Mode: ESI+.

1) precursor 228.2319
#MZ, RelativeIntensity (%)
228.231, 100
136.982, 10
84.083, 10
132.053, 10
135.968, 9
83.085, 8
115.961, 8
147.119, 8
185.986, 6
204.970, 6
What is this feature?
Tentative composition C14H30NO+. The call may need more than this one scan. Retention time: 6.5 min.

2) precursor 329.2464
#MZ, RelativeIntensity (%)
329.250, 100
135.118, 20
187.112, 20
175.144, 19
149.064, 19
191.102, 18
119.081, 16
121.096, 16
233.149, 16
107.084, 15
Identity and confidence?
The ion is C22H33O2+. This scan alone may not settle the call. Some main peaks are unassigned, so the spectrum may be mixed. Retention time: 6.5 min.

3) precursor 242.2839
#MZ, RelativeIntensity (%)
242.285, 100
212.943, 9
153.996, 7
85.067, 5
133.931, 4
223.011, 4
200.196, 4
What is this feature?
Tentative composition C16H36N+. Retention time: 5.3 min.

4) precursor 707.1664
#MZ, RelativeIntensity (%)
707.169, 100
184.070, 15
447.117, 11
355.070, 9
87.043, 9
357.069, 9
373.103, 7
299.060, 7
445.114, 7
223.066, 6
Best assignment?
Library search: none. Formula: undetermined. Retention time: 10.0 min.

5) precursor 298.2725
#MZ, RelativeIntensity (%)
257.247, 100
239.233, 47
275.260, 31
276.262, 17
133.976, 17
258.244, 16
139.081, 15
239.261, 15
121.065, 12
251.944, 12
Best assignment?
The ion is C18H36NO2+. This scan alone may not settle the call. Retention time: 7.4 min.

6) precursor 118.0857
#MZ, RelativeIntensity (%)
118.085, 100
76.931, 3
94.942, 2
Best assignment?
Tentative composition C5H12NO2+. This scan alone may not settle the call. Retention time: 9.7 min.

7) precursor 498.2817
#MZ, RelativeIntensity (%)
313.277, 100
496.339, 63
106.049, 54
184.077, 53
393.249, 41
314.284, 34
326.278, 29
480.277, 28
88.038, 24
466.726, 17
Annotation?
Tentative composition C22H45NO9P+. This scan alone may not settle the call. Retention time: 4.1 min.

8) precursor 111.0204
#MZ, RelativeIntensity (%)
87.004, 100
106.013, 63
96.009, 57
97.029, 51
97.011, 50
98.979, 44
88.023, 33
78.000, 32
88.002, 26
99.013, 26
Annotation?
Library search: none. Formula: undetermined. Retention time: 4.8 min.

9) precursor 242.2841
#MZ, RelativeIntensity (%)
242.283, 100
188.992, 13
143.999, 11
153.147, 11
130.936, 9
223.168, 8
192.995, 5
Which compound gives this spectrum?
Tentative composition C16H36N+. Retention time: 4.1 min.

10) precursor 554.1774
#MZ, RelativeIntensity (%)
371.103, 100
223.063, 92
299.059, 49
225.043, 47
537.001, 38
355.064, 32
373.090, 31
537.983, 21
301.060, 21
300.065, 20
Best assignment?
Reads as siloxane background ion. This scan alone may not settle the call. Retention time: 7.6 min.

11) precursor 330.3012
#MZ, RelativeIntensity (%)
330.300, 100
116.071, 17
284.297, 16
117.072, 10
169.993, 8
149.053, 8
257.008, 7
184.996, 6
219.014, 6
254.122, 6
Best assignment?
Tentative composition C19H40NO3+. Retention time: 3.8 min.

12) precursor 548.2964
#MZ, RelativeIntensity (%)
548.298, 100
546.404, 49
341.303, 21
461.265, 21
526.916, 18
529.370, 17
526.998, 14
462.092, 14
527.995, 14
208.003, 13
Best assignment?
Tentative composition C24H48NNaO9P+. Retention time: 5.0 min.

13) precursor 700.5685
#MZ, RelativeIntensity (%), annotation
264.269, 100, C18H34N+
682.558, 41, C40H76NO7+ (H2O lost)
520.509, 33, C34H66NO2+
683.570, 26, 
698.945, 20, 
538.518, 17, C34H68NO3+
502.503, 12, C34H64NO+
184.073, 12, C9H12O4+•
698.447, 11, 
265.268, 11, 
Annotation?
Ion C40H78NO8+, likely [M+H]+ of C40H77NO8; structure open. Class: Sphingolipids. Retention time: 10.5 min.

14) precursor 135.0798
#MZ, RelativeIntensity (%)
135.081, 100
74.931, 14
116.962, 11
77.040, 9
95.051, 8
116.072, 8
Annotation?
Tentative composition C9H11O+. This scan alone may not settle the call. Retention time: 5.9 min.

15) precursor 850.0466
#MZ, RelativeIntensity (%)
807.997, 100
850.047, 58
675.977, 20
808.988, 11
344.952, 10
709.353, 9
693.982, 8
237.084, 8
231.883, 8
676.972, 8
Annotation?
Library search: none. Formula: undetermined. Mass differences fit C3H6 to 807.997. Retention time: 7.7 min.

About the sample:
Organism: Mus musculus
Acquired on: maXis
Preparation in this study: Tissue and biofluid extracts analysed by LC-MS/MS on a Bruker maXis qTOF; dilution series and pooled mixes included as quality controls.
Sample metadata: material: fluid; treatment: poly I:C, no Streptococcus
Project: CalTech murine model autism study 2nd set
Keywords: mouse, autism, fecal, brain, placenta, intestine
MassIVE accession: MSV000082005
